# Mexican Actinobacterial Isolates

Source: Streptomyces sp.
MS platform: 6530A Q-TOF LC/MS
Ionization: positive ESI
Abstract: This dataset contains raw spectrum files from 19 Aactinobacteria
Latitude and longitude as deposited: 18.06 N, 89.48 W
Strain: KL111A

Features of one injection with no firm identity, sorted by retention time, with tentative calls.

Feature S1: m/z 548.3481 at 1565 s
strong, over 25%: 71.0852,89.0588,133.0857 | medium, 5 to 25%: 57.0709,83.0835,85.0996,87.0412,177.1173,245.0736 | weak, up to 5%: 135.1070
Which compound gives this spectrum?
Tentatively CCCCCCCCCCCCOCCOCCOCCOCCOCCOCCOS(=O)(=O)O or a related isomer (C24H50O10S, [M+NH4]+). Class: Organic sulfuric acids and derivatives. This scan alone may not settle the call.
Possible structures for C24H50O10S [M+NH4]+ (probability): 54% CCCCCCCCCCCCOCCOCCOCCOCCOCCOCCOS(=O)(=O)O | 46% none of these
Peak formulas, by exact mass: 133.0857 C6H13O3+ | 89.0588 C4H9O2+ | 85.0996 C6H13+ | 83.0835 C6H11+ | 71.0852 C5H11+ | 57.0709 C4H9+

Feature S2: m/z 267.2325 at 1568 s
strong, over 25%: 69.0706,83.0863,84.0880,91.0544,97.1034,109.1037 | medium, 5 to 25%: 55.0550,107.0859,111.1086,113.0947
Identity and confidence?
Best ion formula, uncertain: C17H31O2+.
Peak formulas, by exact mass: 113.0947 C7H13O+ | 107.0859 C8H11+ | 91.0544 C7H7+ | 83.0863 C6H11+ | 69.0706 C5H9+ | 55.0550 C4H7+

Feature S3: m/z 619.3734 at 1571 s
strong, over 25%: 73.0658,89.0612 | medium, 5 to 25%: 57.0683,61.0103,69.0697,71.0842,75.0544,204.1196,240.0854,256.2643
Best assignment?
Fragments with one fitting formula: 89.0612 C4H9O2+, 75.0544 C2H7N2O+, 71.0842 C5H11+, 69.0697 C5H9+, 57.0683 C4H9+. Often a marker: 89.0612 (polyethylene glycol unit); isomers are possible.

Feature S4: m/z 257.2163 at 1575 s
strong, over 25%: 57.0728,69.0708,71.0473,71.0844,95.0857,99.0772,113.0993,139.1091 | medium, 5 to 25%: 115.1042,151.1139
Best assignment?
No confident match or formula.

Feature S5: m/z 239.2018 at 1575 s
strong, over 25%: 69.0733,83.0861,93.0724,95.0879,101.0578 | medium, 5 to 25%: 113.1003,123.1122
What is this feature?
Best ion formula, uncertain: C15H27O2+. Some main peaks are unassigned, so the spectrum may be mixed.

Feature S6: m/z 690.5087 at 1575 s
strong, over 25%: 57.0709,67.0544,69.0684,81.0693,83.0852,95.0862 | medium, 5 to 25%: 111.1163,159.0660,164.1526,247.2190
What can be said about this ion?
Best ion formula, uncertain: C37H73NO8P+. Class: Glycerophospholipids.
Peak formulas, by exact mass: 159.0660 C7H11O4+ | 111.1163 C8H15+ | 95.0862 C7H11+ | 83.0852 C6H11+ | 81.0693 C6H9+ | 69.0684 C5H9+ | 67.0544 C5H7+ | 57.0709 C4H9+

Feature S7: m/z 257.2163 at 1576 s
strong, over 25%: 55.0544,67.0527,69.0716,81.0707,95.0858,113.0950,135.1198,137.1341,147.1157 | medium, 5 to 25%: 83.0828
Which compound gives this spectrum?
Fragments with one fitting formula: 55.0544 C4H7+.

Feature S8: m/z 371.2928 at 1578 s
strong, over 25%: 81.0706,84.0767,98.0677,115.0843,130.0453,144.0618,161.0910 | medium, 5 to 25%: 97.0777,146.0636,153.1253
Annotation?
Composition C20H39N2O4+; not identified further. This scan alone may not settle the call.

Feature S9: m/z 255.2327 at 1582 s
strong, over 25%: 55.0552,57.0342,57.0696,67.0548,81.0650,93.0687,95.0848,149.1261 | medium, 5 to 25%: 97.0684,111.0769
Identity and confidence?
Ion C16H31O2+, likely [M+H]+ of C16H30O2; structure open.
Peak formulas, by exact mass: 95.0848 C7H11+ | 93.0687 C7H9+ | 67.0548 C5H7+ | 57.0696 C4H9+ | 57.0342 C3H5O+ | 55.0552 C4H7+

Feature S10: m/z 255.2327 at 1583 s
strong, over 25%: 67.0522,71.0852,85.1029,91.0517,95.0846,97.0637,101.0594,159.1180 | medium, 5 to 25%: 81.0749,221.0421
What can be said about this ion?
Ion C16H31O2+, likely [M+H]+ of C16H30O2; structure open.
Peak formulas, by exact mass: 101.0594 C5H9O2+ | 97.0637 C6H9O+ | 95.0846 C7H11+ | 71.0852 C5H11+ | 67.0522 C5H7+

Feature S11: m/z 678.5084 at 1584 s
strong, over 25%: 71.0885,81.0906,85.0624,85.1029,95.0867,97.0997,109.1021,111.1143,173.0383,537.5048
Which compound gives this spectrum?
Best ion formula, uncertain: C36H73NO8P+. Class: Glycerophospholipids.
Peak formulas, by exact mass: 109.1021 C8H13+ | 97.0997 C7H13+ | 95.0867 C7H11+

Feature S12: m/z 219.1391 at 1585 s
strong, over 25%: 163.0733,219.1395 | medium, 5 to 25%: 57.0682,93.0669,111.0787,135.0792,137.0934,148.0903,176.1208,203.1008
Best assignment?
Best ion formula, uncertain: C14H19O2+.
Peak formulas, by exact mass: 219.1395 precursor | 163.0733 C10H11O2+ loss of C4H8 | 135.0792 C9H11O+ loss of C5H8O | 111.0787 C7H11O+ | 57.0682 C4H9+

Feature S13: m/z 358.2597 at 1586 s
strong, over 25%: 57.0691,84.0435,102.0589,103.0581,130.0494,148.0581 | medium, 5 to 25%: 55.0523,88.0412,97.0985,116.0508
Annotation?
Likely 2-(tetradecanoylamino)pentanedioic acid, CCCCCCCCCCCCCC(=O)NC(CCC(=O)O)C(=O)O or a close isomer (C19H35NO5, [M+H]+). Class: Carboxylic acids and derivatives.
Possible structures for C19H35NO5 [M+H]+ (probability): 80% 2-(tetradecanoylamino)pentanedioic acid, CCCCCCCCCCCCCC(=O)NC(CCC(=O)O)C(=O)O | 20% none of these
Peak formulas, by exact mass: 148.0581 C5H10NO4+ | 130.0494 C5H8NO3+ | 116.0508 C8H6N+ | 84.0435 C4H6NO+ | 57.0691 C4H9+ | 55.0523 C4H7+

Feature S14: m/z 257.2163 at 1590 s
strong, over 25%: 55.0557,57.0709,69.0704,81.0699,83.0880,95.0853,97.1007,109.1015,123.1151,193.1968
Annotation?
Fragments with one fitting formula: 57.0709 C4H9+, 55.0557 C4H7+.

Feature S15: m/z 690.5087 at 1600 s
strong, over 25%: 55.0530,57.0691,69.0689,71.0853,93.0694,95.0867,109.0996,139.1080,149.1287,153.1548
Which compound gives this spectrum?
Ion C37H73NO8P+, likely [M+NH4]+ of C37H69O8P; structure open. Class: Glycerophospholipids.
Peak formulas, by exact mass: 109.0996 C8H13+ | 95.0867 C7H11+ | 93.0694 C7H9+ | 71.0853 C5H11+ | 69.0689 C5H9+ | 57.0691 C4H9+ | 55.0530 C4H7+

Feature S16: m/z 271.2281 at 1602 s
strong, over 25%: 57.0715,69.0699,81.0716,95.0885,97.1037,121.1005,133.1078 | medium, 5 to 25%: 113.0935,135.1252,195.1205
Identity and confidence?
Best ion formula, uncertain: C16H31O3+. Some main peaks are unassigned, so the spectrum may be mixed.

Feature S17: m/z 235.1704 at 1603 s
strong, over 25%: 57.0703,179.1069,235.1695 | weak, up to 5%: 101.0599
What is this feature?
Tentatively 3,5-Ditert-butyl-4-hydroxybenzaldehyde, CC(C)(C)c1cc(C=O)cc(C(C)(C)C)c1O or a related isomer (C15H22O2, [M+H]+).
Possible structures for C15H22O2 [M+H]+ (probability): 46% 3,5-Ditert-butyl-4-hydroxybenzaldehyde, CC(C)(C)c1cc(C=O)cc(C(C)(C)C)c1O | 5% 3,5-Di-tert-butylsalicylaldehyde, CC(C)(C)c1cc(C=O)c(O)c(C(C)(C)C)c1 | 49% none of these
Peak formulas, by exact mass: 235.1695 precursor | 179.1069 C11H15O2+ loss of C4H8 | 101.0599 C5H9O2+ | 57.0703 C4H9+

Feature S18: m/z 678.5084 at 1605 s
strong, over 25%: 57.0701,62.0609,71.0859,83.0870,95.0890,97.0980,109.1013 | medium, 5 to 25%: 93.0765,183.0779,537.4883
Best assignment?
Composition C36H73NO8P+; not identified further. Class: Glycerophospholipids.
Peak formulas, by exact mass: 537.4883 C34H65O4+ | 109.1013 C8H13+ | 83.0870 C6H11+ | 71.0859 C5H11+ | 62.0609 C2H8NO+ | 57.0701 C4H9+

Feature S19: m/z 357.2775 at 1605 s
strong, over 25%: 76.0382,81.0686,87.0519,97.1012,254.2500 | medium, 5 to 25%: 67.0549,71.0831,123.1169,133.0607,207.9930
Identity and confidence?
Best ion formula, uncertain: C19H37N2O4+. Class: Carboxylic acids and derivatives.
Peak formulas, by exact mass: 254.2500 C16H32NO+ | 133.0607 C4H9N2O3+ | 123.1169 C9H15+ | 97.1012 C7H13+ | 81.0686 C6H9+ | 76.0382 C2H6NO2+ | 67.0549 C5H7+

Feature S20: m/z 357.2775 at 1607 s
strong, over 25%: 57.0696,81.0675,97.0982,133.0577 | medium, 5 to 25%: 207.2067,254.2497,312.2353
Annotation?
Ion C19H37N2O4+, likely [M+H]+ of C19H36N2O4; structure open. Some main peaks are unassigned, so the spectrum may be mixed.

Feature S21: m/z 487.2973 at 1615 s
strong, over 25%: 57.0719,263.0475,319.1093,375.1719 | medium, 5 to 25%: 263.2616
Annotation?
Ion C29H44O4P+, likely [M+H]+ of C29H43O4P; structure open.
Possible structures for C29H43O4P [M+H]+ (probability): 53% CC(C)(C)c1cc2c(c(C(C)(C)C)c1)OP(=O)(O)Oc1c(cc(C(C)(C)C)cc1C(C)(C)C)C2 | 4% CC(C)(C)c1ccc2c(C(C)(C)C)c1Cc1c(C(C)(C)C)ccc(c1C(C)(C)C)OP(=O)(O)O2 | 4% COP1(=O)Oc2c(cc(C(C)(C)C)cc2C(C)(C)C)-c2cc(C(C)(C)C)cc(C(C)(C)C)c2O1 | 4% CC(C)(C)c1cc2c(c(C(C)(C)C)c1)Cc1c(cc(C(C)(C)C)cc1C(C)(C)C)OP(=O)(O)O2 | 35% none of these
Peak formulas, by exact mass: 375.1719 C21H28O4P+ | 319.1093 C17H20O4P+

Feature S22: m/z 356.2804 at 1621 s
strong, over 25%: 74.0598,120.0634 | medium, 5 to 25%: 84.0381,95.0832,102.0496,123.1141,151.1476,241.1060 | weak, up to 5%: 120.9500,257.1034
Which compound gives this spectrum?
Best ion formula, uncertain: C20H38NO4+. Class: Carboxylic acids and derivatives.
Peak formulas, by exact mass: 151.1476 C11H19+ | 120.0634 C4H10NO3+ | 74.0598 C3H8NO+

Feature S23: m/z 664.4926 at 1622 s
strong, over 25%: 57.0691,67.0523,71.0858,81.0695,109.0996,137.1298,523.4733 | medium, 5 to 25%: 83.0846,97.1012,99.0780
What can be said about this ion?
Likely the lipid PE 30:0 (C35H70NO8P, [M+H]+).
Peak formulas, by exact mass: 523.4733 C33H63O4+ | 109.0996 C8H13+ | 97.1012 C7H13+ | 83.0846 C6H11+ | 81.0695 C6H9+ | 71.0858 C5H11+ | 67.0523 C5H7+ | 57.0691 C4H9+

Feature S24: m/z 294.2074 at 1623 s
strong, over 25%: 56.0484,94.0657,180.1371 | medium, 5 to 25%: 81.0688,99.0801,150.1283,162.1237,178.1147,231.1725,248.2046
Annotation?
Best ion formula, uncertain: C17H28NO3+.
Peak formulas, by exact mass: 231.1725 C16H23O+ loss of CH5NO2 | 180.1371 C11H18NO+ | 150.1283 C10H16N+ | 99.0801 C6H11O+ | 94.0657 C6H8N+ | 81.0688 C6H9+ | 56.0484 C3H6N+

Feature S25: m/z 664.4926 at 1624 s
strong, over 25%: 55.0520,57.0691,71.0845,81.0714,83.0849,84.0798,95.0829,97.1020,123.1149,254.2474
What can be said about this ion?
Likely the lipid PE 30:0 (C35H70NO8P, [M+H]+).
Peak formulas, by exact mass: 254.2474 C16H32NO+ | 123.1149 C9H15+ | 97.1020 C7H13+ | 84.0798 C5H10N+ | 83.0849 C6H11+ | 81.0714 C6H9+ | 71.0845 C5H11+ | 57.0691 C4H9+

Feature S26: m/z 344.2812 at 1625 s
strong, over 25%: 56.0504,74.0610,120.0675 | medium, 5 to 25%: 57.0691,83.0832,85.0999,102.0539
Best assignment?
Composition C19H38NO4+; not identified further. Class: Carboxylic acids and derivatives.
Peak formulas, by exact mass: 102.0539 C4H8NO2+ | 85.0999 C6H13+ | 74.0610 C3H8NO+ | 57.0691 C4H9+ | 56.0504 C3H6N+

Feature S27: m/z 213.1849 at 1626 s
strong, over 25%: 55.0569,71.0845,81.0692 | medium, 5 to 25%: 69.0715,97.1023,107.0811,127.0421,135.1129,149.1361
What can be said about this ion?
Ion C13H25O2+, likely [M+H]+ of C13H24O2; structure open.
Peak formulas, by exact mass: 97.1023 C7H13+ | 81.0692 C6H9+ | 71.0845 C5H11+ | 69.0715 C5H9+

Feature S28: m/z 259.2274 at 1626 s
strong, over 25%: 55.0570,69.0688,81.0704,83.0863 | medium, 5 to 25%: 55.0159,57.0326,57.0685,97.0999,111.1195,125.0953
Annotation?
Best ion formula, uncertain: C15H31O3+.
Possible structures for C15H30O3 [M+H]+ (probability): 11% 10-hydroxypentadecanoic acid, CCCCCC(O)CCCCCCCCC(=O)O | 7% 7-(5,5-dimethyl-1,3-dioxan-2-yl)-2,6-dimethylheptan-2-ol, CC(CCCC(C)(C)O)CC1OCC(C)(C)CO1 | 5% methyl 9-hydroxytetradecanoate, CCCCCC(O)CCCCCCCC(=O)OC | 4% butyl 9-hydroxyundecanoate, CCCCOC(=O)CCCCCCCC(O)CC | 73% none of these
Peak formulas, by exact mass: 125.0953 C8H13O+ | 97.0999 C7H13+ | 83.0863 C6H11+ | 81.0704 C6H9+ | 69.0688 C5H9+ | 57.0685 C4H9+ | 57.0326 C3H5O+ | 55.0159 C3H3O+

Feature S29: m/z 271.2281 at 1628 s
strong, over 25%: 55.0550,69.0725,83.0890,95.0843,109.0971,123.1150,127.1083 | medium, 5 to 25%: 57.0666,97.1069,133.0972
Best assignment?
Best ion formula, uncertain: C16H31O3+.
Possible structures for C16H30O3 [M+H]+ (probability): 16% Malyngolide, CCCCCCCCCC1(CO)CCC(C)C(=O)O1 | 84% none of these
Peak formulas, by exact mass: 123.1150 C9H15+ | 95.0843 C7H11+ | 55.0550 C4H7+

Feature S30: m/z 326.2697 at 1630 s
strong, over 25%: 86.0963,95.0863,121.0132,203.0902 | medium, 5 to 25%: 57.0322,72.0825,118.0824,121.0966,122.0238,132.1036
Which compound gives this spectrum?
A weak lead: FA 13:1 amide of leucine, C19H35NO3, [M+H]+.
